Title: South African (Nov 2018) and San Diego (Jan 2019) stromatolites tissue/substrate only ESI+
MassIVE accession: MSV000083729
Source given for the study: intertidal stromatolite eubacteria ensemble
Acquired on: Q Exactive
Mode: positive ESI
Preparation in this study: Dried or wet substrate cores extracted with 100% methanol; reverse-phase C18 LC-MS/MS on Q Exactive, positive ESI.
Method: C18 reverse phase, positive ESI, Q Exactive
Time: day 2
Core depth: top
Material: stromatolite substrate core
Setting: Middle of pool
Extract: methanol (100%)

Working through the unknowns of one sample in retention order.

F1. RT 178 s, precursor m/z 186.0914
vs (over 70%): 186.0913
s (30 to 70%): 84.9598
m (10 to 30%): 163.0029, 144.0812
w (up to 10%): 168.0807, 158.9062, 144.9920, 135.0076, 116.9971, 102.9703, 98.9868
Ion formula probably C12H12NO+. Another ion of the same compound would help confirm this.

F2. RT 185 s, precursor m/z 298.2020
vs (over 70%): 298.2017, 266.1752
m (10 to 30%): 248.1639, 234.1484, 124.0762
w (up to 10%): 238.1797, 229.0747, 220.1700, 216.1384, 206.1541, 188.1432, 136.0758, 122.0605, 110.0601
Ion C16H28NO4+, likely [M+H]+ of C16H27NO4; structure open. Confidence 0.89.
Peak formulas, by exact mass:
298.2017: C16H28NO4+ (precursor)
266.1752: C15H24NO3+
248.1639: C15H22NO2+
234.1484: C14H20NO2+
206.1541: C13H20NO+
124.0762: C7H10NO+
110.0601: C6H8NO+

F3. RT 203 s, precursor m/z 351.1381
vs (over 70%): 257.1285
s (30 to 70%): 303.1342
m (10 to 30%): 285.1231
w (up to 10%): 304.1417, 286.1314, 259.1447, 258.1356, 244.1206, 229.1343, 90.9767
Candidate ion formulas, none certain: C17H23N2O4S+, score 0.44. Neutral losses: CH4S to 303.1342.

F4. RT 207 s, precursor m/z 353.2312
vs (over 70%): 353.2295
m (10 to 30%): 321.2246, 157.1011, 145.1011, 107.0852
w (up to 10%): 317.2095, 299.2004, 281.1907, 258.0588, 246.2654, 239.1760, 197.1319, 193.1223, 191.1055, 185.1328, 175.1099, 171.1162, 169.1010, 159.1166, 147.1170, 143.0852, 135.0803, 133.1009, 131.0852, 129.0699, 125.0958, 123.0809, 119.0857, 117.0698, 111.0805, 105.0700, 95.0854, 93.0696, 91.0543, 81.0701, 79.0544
Ion formula probably C18H34NaO5+. Another ion of the same compound would help confirm this. Confidence 0.69.
Peak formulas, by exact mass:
353.2295: C18H34NaO5+ (precursor)
197.1319: C15H17+
193.1223: C12H17O2+
185.1328: C14H17+
175.1099: C10H16NaO+
171.1162: C13H15+
169.1010: C13H13+
159.1166: C12H15+
157.1011: C12H13+
147.1170: C11H15+
145.1011: C11H13+
143.0852: C11H11+
135.0803: C9H11O+
133.1009: C10H13+
131.0852: C10H11+
129.0699: C10H9+
125.0958: C8H13O+
123.0809: C8H11O+
119.0857: C9H11+
117.0698: C9H9+
111.0805: C7H11O+
107.0852: C8H11+
105.0700: C8H9+
95.0854: C7H11+
93.0696: C7H9+
91.0543: C7H7+
81.0701: C6H9+
79.0544: C6H7+

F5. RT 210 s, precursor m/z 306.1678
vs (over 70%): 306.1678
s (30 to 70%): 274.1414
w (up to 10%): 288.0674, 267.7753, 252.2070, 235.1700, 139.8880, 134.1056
Ion C15H25NNaO4+, likely [M+Na]+ of C15H25NO4; structure open. Confidence 0.82.
Peak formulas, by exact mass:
306.1678: C15H25NNaO4+ (precursor)
274.1414: C14H21NNaO3+
235.1700: C15H23O2+

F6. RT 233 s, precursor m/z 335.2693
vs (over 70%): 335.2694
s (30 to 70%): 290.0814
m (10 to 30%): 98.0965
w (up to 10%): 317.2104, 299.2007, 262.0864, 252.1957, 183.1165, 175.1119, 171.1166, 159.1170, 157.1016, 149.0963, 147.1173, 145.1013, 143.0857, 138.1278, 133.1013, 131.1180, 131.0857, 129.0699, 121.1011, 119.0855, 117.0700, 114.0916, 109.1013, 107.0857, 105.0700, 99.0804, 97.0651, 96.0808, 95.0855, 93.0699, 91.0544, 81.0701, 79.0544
Low-mass fragments fit 171.1166 C13H15+, 138.1278 C9H16N+, 131.1180 C6H15N2O+, 131.0857 C10H11+, 129.0699 C10H9+, 114.0916 C6H12NO+, 107.0857 C8H11+, 105.0700 C8H9+, 98.0965 C6H12N+, 96.0808 C6H10N+, 95.0855 C7H11+, 93.0699 C7H9+, 91.0544 C7H7+, 81.0701 C6H9+, 79.0544 C6H7+.

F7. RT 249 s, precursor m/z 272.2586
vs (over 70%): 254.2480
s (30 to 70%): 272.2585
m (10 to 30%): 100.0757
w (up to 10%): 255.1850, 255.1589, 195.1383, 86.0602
Ion C16H34NO2+, likely [M+H]+ of C16H33NO2; structure open. Confidence 0.79.
Peak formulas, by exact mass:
272.2585: C16H34NO2+ (precursor)
254.2480: C16H32NO+
100.0757: C5H10NO+
86.0602: C4H8NO+
Possible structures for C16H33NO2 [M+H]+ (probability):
CCCCCCCCCCCCN1CCOC(O)C1 (in silico): 0.11
other: 0.89

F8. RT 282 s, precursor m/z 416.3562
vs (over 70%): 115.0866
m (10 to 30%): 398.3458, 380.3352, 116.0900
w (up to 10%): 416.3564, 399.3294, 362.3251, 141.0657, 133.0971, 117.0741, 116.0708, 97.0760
Ion C23H47N2O4+, likely [M+H]+ of C23H46N2O4; structure open. The selected precursor is its M+1 isotope peak. Confidence 0.73.

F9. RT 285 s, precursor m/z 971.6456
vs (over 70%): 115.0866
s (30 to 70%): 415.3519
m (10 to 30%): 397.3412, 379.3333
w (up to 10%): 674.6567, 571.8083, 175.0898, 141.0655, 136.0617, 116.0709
Low-mass fragments fit 116.0709 C5H10NO2+, 115.0866 C5H11N2O+.

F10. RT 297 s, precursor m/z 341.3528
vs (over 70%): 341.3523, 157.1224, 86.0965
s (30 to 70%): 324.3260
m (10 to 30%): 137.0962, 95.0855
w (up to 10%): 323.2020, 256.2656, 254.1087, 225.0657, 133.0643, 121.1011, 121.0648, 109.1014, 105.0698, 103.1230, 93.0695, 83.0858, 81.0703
Ion C21H45N2O+, likely [M+H]+ of C21H44N2O; structure open. Confidence 0.98.
Peak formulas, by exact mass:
341.3523: C21H45N2O+ (precursor)
324.3260: C21H42NO+
137.0962: C9H13O+
121.1011: C9H13+
109.1014: C8H13+
105.0698: C8H9+
103.1230: C5H15N2+
95.0855: C7H11+
93.0695: C7H9+
86.0965: C5H12N+
83.0858: C6H11+
81.0703: C6H9+
Possible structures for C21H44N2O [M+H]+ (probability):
N-(5-aminopentyl)hexadecanamide, CCCCCCCCCCCCCCCC(=O)NCCCCCN (in silico): 0.17
other: 0.83

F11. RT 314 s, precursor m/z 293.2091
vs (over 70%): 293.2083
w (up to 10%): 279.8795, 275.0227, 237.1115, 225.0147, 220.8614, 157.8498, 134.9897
The ion is C16H30NaO3+. Another ion of the same compound would help confirm this.

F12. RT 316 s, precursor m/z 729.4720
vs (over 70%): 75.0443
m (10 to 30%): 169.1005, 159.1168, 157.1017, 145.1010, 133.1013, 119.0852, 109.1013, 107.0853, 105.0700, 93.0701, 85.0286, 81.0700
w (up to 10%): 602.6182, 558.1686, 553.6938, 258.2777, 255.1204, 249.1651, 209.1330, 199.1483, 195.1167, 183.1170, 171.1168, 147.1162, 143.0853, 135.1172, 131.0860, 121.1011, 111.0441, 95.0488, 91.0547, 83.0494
Ion formula probably C46H65O7+. Confidence 0.81.
Peak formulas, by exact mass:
209.1330: C16H17+
199.1483: C15H19+
195.1167: C15H15+
183.1170: C14H15+
171.1168: C13H15+
169.1005: C13H13+
159.1168: C12H15+
157.1017: C12H13+
147.1162: C11H15+
145.1010: C11H13+
143.0853: C11H11+
135.1172: C10H15+
133.1013: C10H13+
131.0860: C10H11+
121.1011: C9H13+
119.0852: C9H11+
111.0441: C6H7O2+
109.1013: C8H13+
107.0853: C8H11+
105.0700: C8H9+
95.0488: C6H7O+
93.0701: C7H9+
91.0547: C7H7+
85.0286: C4H5O2+
83.0494: C5H7O+
81.0700: C6H9+
75.0443: C3H7O2+

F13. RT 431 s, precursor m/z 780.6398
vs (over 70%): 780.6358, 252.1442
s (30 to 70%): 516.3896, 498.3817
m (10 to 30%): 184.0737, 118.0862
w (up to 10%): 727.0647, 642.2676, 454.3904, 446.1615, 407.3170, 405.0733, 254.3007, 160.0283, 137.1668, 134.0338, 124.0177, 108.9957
Ion formula probably C52H82N3O2+. Another ion of the same compound would help confirm this.

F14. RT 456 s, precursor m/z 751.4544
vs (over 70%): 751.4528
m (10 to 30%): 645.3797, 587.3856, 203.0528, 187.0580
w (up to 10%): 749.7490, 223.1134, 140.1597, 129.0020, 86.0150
Ion formula probably C46H64NaO7+. Another ion of the same compound would help confirm this. Confidence 0.72.
Peak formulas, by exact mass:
751.4528: C46H64NaO7+ (precursor)
645.3797: C40H53O7+
587.3856: C40H52NaO2+
203.0528: C6H12NaO6+
187.0580: C6H12NaO5+

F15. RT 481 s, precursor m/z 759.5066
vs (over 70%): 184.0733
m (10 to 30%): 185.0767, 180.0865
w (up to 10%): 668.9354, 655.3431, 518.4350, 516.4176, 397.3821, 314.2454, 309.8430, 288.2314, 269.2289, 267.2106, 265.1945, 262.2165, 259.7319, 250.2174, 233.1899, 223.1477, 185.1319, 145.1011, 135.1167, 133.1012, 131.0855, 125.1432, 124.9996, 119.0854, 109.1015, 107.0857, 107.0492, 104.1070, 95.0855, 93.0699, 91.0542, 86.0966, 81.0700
Low-mass fragments fit 131.0855 C10H11+, 109.1015 C8H13+, 107.0492 C7H7O+, 95.0855 C7H11+, 86.0966 C5H12N+, 81.0700 C6H9+.

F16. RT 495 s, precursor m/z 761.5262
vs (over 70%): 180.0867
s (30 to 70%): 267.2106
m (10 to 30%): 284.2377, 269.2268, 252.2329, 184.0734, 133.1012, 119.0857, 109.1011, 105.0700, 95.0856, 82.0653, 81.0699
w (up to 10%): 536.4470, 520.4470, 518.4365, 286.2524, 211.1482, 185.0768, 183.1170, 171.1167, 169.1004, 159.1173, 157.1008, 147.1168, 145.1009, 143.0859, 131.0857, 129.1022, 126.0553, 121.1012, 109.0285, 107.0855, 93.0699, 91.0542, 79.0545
Low-mass fragments fit 171.1167 C13H15+, 159.1173 C12H15+, 157.1008 C12H13+, 147.1168 C11H15+, 145.1009 C11H13+, 143.0859 C11H11+, 133.1012 C10H13+, 131.0857 C10H11+, 129.1022 C6H13N2O+, 126.0553 C6H8NO2+, 121.1012 C9H13+, 119.0857 C9H11+, 109.1011 C8H13+, 107.0855 C8H11+, 105.0700 C8H9+, 95.0856 C7H11+, 93.0699 C7H9+, 91.0542 C7H7+, 82.0653 C5H8N+, 81.0699 C6H9+, 79.0545 C6H7+.

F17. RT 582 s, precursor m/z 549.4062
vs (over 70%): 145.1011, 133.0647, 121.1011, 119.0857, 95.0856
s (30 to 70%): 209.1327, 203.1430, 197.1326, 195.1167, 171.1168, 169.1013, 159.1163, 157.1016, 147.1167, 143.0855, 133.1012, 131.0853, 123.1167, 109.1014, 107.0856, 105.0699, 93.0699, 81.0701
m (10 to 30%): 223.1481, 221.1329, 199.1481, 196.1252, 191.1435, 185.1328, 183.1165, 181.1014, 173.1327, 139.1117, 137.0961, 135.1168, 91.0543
Ion formula probably C40H53O+. Likely class: Prenol lipids. Confidence 0.76.
Peak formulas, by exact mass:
223.1481: C17H19+
221.1329: C17H17+
209.1327: C16H17+
203.1430: C14H19O+
199.1481: C15H19+
197.1326: C15H17+
196.1252: C15H16+•
195.1167: C15H15+
191.1435: C13H19O+
185.1328: C14H17+
183.1165: C14H15+
181.1014: C14H13+
173.1327: C13H17+
171.1168: C13H15+
169.1013: C13H13+
159.1163: C12H15+
157.1016: C12H13+
147.1167: C11H15+
145.1011: C11H13+
143.0855: C11H11+
139.1117: C9H15O+
137.0961: C9H13O+
135.1168: C10H15+
133.1012: C10H13+
133.0647: C9H9O+
131.0853: C10H11+
123.1167: C9H15+
121.1011: C9H13+
119.0857: C9H11+
109.1014: C8H13+
107.0856: C8H11+
105.0699: C8H9+
95.0856: C7H11+
93.0699: C7H9+
91.0543: C7H7+
81.0701: C6H9+
